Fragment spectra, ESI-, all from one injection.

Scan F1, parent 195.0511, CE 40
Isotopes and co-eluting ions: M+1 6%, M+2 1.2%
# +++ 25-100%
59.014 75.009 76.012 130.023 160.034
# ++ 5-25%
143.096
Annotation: The ion is C6H11O7-. Some main peaks are unassigned, so the spectrum may be mixed. tR 2.3 min.

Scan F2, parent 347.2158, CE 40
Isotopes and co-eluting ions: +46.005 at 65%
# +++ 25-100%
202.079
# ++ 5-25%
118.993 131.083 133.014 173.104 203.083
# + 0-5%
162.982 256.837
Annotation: Best ion formula, uncertain: C12H27N8O4-. Another ion of the same compound would help confirm this. Some main peaks are unassigned, so the spectrum may be mixed. tR 2.3 min.

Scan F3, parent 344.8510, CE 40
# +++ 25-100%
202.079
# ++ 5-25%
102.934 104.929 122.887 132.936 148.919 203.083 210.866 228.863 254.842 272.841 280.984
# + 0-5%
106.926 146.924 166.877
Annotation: Reads as inorganic or metal-containing ion. Confidence 0.65. tR 2.4 min.

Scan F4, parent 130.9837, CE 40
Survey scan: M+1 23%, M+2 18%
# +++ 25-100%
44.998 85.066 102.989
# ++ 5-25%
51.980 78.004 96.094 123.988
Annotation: Losses from the precursor: CO to 102.989. tR 2.5 min.

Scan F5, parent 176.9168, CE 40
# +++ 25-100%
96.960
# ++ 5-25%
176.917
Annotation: Reads as inorganic or metal-containing ion. Confidence 0.65. tR 2.5 min.

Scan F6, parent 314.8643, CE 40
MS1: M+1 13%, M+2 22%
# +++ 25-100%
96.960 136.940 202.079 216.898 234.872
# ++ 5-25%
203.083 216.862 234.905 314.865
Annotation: Reads as inorganic or metal-containing ion. Confidence 0.65. tR 2.5 min.

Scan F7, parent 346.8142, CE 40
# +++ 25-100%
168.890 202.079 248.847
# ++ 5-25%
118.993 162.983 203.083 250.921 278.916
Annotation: Reads as inorganic or metal-containing ion. Confidence 0.65. tR 2.5 min.

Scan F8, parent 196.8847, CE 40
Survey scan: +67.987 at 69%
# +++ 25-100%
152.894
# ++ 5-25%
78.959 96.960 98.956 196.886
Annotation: Reads as inorganic or metal-containing ion. Confidence 0.80. tR 2.5 min.

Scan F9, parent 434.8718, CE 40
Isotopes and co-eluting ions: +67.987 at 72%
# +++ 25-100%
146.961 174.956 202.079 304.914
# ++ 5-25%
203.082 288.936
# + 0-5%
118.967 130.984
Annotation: Reads as inorganic or metal-containing ion. Confidence 0.80. tR 2.6 min.

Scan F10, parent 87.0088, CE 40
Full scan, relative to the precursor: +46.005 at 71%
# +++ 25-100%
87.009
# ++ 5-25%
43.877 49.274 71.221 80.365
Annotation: Best ion formula, uncertain: C3H3O3-. May be an in-source fragment. tR 2.7 min.

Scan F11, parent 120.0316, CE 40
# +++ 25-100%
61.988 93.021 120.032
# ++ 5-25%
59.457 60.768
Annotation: The ion is C4H2N5-. tR 2.8 min.

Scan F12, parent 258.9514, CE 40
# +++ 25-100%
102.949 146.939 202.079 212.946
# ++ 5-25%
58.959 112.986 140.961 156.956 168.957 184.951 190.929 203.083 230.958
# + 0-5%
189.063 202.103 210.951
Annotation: Reads as inorganic or metal-containing ion. Confidence 0.65. The spectrum may be mixed. tR 2.9 min.

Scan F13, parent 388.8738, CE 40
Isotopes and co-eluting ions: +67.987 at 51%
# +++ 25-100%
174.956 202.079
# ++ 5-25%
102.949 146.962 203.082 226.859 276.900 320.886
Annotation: Reads as inorganic or metal-containing ion. Confidence 0.80. tR 3.1 min.

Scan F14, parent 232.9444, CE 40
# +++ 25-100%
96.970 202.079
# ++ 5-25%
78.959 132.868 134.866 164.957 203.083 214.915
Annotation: Reads as inorganic or metal-containing ion. Confidence 0.65. tR 3.4 min.

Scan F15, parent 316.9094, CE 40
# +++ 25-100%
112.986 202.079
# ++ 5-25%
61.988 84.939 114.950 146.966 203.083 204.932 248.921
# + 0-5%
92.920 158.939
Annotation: Reads as inorganic or metal-containing ion. Confidence 0.80. The spectrum may be mixed. tR 3.6 min.

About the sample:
MS platform: Thermo Orbitrap Exploris 240
Sample metadata: run type: pooled QC; tissue factor: Pooled Sample; treatment factor: No Treatment; chromatography: HILIC; Acquity BEH (50 mm length × 2.1 mm i.d. 1.7 µm particle size); material: Plant
Project: Untargeted analysis of Gastrolobium bilobum
Accession: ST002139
